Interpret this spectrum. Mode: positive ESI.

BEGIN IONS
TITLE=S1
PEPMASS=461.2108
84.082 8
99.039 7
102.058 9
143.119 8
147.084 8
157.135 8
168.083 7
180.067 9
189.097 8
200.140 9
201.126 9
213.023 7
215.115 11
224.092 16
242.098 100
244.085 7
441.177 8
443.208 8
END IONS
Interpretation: Unknown. tR 48 s.

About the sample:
Species: Mus musculus
Mass spectrometer: impact
Genotype: ApoE knockout
Material: feces
Title: ApoE-Knockout Mice Hypoxia Antibiotics
Accession: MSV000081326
